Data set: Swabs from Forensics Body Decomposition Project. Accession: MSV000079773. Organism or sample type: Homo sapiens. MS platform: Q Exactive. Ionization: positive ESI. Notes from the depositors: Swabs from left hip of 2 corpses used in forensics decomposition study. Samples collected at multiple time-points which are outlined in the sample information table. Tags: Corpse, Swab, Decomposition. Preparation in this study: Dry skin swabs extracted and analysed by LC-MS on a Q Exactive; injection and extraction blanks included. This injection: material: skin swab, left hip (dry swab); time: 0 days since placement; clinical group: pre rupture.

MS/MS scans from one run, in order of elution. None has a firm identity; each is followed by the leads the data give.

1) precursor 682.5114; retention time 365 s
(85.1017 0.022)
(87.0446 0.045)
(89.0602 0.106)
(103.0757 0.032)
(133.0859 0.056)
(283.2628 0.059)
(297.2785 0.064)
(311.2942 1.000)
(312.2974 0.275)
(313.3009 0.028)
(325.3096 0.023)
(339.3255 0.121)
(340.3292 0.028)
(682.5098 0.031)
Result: Assigned ions: 339.3255 C22H43O2+, 311.2942 C20H39O2+, 297.2785 C19H37O2+, 89.0602 C4H9O2+. Ion formula probably C35H72NO11+.
Ranked candidates for C35H68O11 [M+NH4]+: CCCCCCCCCCCCCCCCCC(=O)OCCOCCOCCOCCOCCOCCOCCOCC(=O)OC 0.12; CCCCCCCCCCCCCCCCCC(=O)OCCOCCOCCOCCOCCOCCOCCOCCC(=O)O 0.06; CCCCCCCCCCCCCCCCCC(=O)OCCOCCOCCOCCOCCOCCOCCOCCOC=O (in silico) 0.05; other 0.77

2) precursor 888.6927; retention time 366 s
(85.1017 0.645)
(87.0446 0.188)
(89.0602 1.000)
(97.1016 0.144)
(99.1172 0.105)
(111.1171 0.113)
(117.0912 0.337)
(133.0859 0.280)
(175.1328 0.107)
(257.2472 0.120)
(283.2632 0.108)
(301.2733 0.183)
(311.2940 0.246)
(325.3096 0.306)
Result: Ion formula probably C46H98NO14+. A better scan would help confirm this.

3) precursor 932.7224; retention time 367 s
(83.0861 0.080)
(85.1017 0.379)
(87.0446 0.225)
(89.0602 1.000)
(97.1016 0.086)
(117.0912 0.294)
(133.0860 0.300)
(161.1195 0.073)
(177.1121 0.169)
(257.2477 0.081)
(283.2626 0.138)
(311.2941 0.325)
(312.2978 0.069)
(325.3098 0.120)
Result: Ion formula probably C48H102NO15+. A better scan would help confirm this.

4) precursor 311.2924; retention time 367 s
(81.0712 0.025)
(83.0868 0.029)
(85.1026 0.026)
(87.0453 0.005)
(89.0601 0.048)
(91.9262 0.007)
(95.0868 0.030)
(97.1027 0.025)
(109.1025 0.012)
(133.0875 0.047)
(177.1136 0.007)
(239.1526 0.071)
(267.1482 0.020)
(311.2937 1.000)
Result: Ion formula C20H39O2+; adduct and structure open. Possibly formed in the source.

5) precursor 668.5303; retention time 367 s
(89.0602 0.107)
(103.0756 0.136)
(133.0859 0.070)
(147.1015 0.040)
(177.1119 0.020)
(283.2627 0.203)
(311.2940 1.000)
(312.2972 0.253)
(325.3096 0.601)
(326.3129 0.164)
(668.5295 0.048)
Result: Low-mass fragments fit 89.0602 C4H9O2+. Candidate ion formulas, none certain: C35H74NO10+ (81% of fragment height).

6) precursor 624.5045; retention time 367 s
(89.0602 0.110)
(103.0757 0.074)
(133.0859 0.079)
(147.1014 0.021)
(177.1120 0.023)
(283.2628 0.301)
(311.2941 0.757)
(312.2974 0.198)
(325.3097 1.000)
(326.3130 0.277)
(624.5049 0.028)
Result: Main product ions: 325.3097 C21H41O2+, 311.2941 C20H39O2+, 283.2628 C18H35O2+. Likely formula C33H66O9 ([M+NH4]+, ion C33H70NO9+).
Ranked candidates for C33H66O9 [M+NH4]+: CCCCCCCCCCCCCCCCCC(=O)OCCOCCOCCOCCOCCOCCOCCOC 0.30; CCCCCCCCCCCCCCCCCCC(=O)OCCOCCOCCOCCOCCOCCOCCO (in silico) 0.05; other 0.65

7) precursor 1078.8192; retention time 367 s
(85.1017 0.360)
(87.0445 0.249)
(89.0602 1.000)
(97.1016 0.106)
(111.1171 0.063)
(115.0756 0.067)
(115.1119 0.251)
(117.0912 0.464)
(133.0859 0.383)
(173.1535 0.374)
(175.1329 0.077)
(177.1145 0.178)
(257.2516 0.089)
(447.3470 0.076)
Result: Low-mass fragments fit 111.1171 C8H15+, 97.1016 C7H13+, 89.0602 C4H9O2+, 87.0445 C4H7O2+, 85.1017 C6H13+.

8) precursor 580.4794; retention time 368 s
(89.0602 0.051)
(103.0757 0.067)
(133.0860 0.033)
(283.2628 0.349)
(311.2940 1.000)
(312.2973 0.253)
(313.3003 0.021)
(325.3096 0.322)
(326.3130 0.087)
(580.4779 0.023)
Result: Assigned ions: 311.2940 C20H39O2+, 283.2628 C18H35O2+, 103.0757 C5H11O2+. Ion formula probably C31H66NO8+.

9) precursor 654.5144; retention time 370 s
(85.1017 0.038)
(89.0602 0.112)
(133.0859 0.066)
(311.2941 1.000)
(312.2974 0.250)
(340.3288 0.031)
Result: [M+NH4]+ of C34H68O10; probably CCCCCCCCCCCCCCCCCC(=O)OCCOCCOCCOCCOCCOCCOCCOCCO or a near isomer.
Ranked candidates for C34H68O10 [M+NH4]+: CCCCCCCCCCCCCCCCCC(=O)OCCOCCOCCOCCOCCOCCOCCOCCO 0.73; other 0.27

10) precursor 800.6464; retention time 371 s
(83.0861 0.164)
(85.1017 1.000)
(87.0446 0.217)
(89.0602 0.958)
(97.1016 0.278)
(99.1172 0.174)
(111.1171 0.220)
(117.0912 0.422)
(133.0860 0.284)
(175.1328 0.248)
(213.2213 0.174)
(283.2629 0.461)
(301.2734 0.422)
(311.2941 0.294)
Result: Main product ions: 283.2629 C18H35O2+, 85.1017 C6H13+. Likely formula C42H86O12 ([M+NH4]+, ion C42H90NO12+).
Ranked candidates for C42H86O12 [M+NH4]+: CCCCCCCCCCCCCCOCC(C)OCC(C)OCC(C)OCC(C)OCC(C)OCC(C)OCCOCCOCCOCCOCCO 0.25; other 0.75

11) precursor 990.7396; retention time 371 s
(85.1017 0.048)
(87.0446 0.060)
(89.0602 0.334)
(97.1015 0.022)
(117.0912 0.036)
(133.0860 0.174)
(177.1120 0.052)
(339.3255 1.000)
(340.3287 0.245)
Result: Low-mass fragments fit 89.0602 C4H9O2+, 87.0446 C4H7O2+.

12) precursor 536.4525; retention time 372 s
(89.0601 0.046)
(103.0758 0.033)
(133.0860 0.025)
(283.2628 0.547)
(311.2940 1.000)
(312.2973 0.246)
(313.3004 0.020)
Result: Ion formula C29H62NO7+; adduct and structure open. Much of the strong signal is not assigned to this ion.

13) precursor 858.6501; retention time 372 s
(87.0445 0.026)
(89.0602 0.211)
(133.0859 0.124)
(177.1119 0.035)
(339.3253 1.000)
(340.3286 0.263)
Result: Fragment formulas: 339.3253 C22H43O2+, 89.0602 C4H9O2+. Likely formula C44H88O14 ([M+NH4]+, ion C44H92NO14+).
Ranked candidates for C44H88O14 [M+NH4]+: CCCCCCCCCCCCCCCCCCCC(=O)OCCOCCOCCOCCOCCOCCOCCOCCOCCOCCOCCOCCO (in silico) 0.18; CCCCCCCCC=CCCCCCCCCOCCOCCOCCOCCOCCOCCOCCOCCOCCOCCOCCOCCOCCO (in silico) 0.03; other 0.79

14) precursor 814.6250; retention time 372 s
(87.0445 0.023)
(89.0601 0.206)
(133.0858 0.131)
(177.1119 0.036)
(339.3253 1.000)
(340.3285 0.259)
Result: Assigned ions: 339.3253 C22H43O2+, 89.0601 C4H9O2+. Likely formula C42H84O13 ([M+NH4]+, ion C42H88NO13+).
Ranked candidates for C42H84O13 [M+NH4]+: CCCCCCCCCCCCCCCCCCCC(=O)OCCOCCOCCOCCOCCOCCOCCOCCOCCOCCOCCO (in silico) 0.19; other 0.81

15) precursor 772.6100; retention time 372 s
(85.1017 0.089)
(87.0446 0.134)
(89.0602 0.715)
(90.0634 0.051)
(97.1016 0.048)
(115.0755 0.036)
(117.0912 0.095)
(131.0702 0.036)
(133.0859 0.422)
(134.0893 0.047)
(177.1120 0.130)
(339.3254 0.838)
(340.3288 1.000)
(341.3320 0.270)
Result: Low-mass fragments fit 89.0602 C4H9O2+, 87.0446 C4H7O2+, 85.1017 C6H13+.

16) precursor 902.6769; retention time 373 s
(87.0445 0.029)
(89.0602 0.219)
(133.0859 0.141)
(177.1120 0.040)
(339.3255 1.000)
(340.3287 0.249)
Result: Fragments: 339.3255 C22H43O2+, 89.0602 C4H9O2+. Tentatively CCCCCCCCCCCCCCCCCCCC(=O)OCCOCCOCCOCCOCCOCCOCCOCCOCCOCCOCCOCCOCCO or a related isomer (C46H92O15, [M+NH4]+).
Ranked candidates for C46H92O15 [M+NH4]+: CCCCCCCCCCCCCCCCCCCC(=O)OCCOCCOCCOCCOCCOCCOCCOCCOCCOCCOCCOCCOCCO 0.68; other 0.32

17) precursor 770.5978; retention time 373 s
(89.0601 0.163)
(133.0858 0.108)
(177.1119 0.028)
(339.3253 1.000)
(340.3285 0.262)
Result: Assigned ions: 339.3253 C22H43O2+, 89.0601 C4H9O2+. Likely formula C40H80O12 ([M+NH4]+, ion C40H84NO12+).
Ranked candidates for C40H80O12 [M+NH4]+: CCCCCCCCCCCCCCCCCCCC(=O)OCCOCCOCCOCCOCCOCCOCCOCCOCCOCCO (in silico) 0.14; CCCCCCCCC=CCCCCCCCCOCCOCCOCCOCCOCCOCCOCCOCCOCCOCCOCCO (in silico) 0.03; other 0.83

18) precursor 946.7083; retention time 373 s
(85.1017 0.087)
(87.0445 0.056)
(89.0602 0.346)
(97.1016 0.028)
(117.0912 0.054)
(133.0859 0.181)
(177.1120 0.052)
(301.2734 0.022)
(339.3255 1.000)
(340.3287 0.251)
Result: Ion formula probably C48H100NO16+. Another ion of the same compound would help confirm this.

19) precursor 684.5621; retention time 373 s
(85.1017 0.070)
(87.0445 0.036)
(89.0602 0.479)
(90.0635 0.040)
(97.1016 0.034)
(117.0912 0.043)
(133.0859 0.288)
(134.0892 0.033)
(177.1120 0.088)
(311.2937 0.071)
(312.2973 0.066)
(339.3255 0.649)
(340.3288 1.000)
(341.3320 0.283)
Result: Peaks explained: 339.3255 C22H43O2+, 311.2937 C20H39O2+, 117.0912 C6H13O2+, 85.1017 C6H13+. Ion formula C36H78NO10+; adduct and structure open.

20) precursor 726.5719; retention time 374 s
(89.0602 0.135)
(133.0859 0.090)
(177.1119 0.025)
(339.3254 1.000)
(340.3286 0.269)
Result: Likely formula C38H76O11 ([M+NH4]+, ion C38H80NO11+).
Ranked candidates for C38H76O11 [M+NH4]+: CCCCCCCCC=CCCCCCCCCOCCOCCOCCOCCOCCOCCOCCOCCOCCOCCO 0.23; CCCCCCCCCCCCCCCCCCCC(=O)OCCOCCOCCOCCOCCOCCOCCOCCOCCO (in silico) 0.11; other 0.66

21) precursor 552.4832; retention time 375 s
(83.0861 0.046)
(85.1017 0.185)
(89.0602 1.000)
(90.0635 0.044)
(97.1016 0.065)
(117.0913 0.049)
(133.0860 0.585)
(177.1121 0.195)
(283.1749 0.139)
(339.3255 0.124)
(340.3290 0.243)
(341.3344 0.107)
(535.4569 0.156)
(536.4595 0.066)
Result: Losses from the precursor: NH3 to 535.4569. Peaks explained: 535.4569 C30H63O7+, 283.1749 C12H27O7+, 85.1017 C6H13+. [M+NH4]+ of C30H62O7; probably CCCCCCCCCCCCCCCCCCOCCOCCOCCOCCOCCOCCO or a near isomer.
Ranked candidates for C30H62O7 [M+NH4]+: CCCCCCCCCCCCCCCCCCOCCOCCOCCOCCOCCOCCO 0.70; other 0.30

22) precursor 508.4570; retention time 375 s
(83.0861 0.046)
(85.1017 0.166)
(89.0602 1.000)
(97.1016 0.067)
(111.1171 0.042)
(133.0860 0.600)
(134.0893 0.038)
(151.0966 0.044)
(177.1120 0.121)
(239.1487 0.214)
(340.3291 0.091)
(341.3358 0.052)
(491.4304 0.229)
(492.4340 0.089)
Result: Losses from the precursor: NH3 to 491.4304. Main product ions: 491.4304 C28H59O6+, 239.1487 C10H23O6+, 151.0966 C6H15O4+, 97.1016 C7H13+, 85.1017 C6H13+, 83.0861 C6H11+. Tentatively 2-[2-[2-[2-(2-octadecoxyethoxy)ethoxy]ethoxy]ethoxy]ethanol, CCCCCCCCCCCCCCCCCCOCCOCCOCCOCCOCCO or a related isomer (C28H58O6, [M+NH4]+). Class: Organooxygen compounds.
Ranked candidates for C28H58O6 [M+NH4]+: 2-[2-[2-[2-(2-octadecoxyethoxy)ethoxy]ethoxy]ethoxy]ethanol, CCCCCCCCCCCCCCCCCCOCCOCCOCCOCCOCCO 0.59; other 0.41

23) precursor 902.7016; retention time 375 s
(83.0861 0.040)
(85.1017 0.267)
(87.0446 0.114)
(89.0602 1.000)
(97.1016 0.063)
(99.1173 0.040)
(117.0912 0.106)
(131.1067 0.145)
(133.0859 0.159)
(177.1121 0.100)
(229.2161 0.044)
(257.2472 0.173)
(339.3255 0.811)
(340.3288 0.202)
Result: Low-mass fragments fit 97.1016 C7H13+, 89.0602 C4H9O2+, 87.0446 C4H7O2+, 85.1017 C6H13+.

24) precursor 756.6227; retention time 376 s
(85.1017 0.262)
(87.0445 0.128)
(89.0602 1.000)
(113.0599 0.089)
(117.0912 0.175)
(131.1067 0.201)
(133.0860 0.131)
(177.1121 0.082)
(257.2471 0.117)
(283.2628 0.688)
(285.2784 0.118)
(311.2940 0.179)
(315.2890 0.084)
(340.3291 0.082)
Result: Likely formula C40H82O11 ([M+NH4]+, ion C40H86NO11+). A better scan would help confirm this.

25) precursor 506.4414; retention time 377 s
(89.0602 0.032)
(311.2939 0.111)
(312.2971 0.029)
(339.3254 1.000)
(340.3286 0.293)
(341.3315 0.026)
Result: Likely formula C28H56O6 ([M+NH4]+, ion C28H60NO6+). Much of the strong signal is not assigned to this ion.

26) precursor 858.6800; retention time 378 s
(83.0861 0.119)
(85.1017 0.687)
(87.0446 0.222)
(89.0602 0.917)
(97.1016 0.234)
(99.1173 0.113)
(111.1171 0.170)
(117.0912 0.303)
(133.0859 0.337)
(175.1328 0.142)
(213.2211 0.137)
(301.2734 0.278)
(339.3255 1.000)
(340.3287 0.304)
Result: Likely formula C45H92O13 ([M+NH4]+, ion C45H96NO13+).

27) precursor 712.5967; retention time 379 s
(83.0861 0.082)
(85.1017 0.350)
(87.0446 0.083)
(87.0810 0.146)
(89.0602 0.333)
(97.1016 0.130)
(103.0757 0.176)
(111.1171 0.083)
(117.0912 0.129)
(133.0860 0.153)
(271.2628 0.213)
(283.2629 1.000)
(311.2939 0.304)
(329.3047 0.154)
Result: Ion formula probably C38H82NO10+. A better scan would help confirm this.

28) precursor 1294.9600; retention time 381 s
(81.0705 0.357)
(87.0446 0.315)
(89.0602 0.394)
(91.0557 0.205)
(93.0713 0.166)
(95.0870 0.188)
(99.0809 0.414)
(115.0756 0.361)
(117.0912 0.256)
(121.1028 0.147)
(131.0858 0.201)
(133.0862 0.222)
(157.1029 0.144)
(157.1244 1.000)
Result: Low-mass fragments fit 131.0858 C10H11+, 89.0602 C4H9O2+, 87.0446 C4H7O2+, 81.0705 C6H9+.

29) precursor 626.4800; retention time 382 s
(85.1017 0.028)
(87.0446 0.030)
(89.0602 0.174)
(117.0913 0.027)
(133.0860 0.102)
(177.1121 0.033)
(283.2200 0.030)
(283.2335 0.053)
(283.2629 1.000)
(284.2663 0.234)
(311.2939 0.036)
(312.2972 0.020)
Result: Main product ions: 283.2629 C18H35O2+, 89.0602 C4H9O2+. [M+NH4]+ of C32H64O10; probably CCCCCCCCCCCCCCCC(=O)OCCOCCOCCOCCOCCOCCOCCOCCO or a near isomer. Class: Fatty Acyls.
Ranked candidates for C32H64O10 [M+NH4]+: CCCCCCCCCCCCCCCC(=O)OCCOCCOCCOCCOCCOCCOCCOCCO 0.78; other 0.22
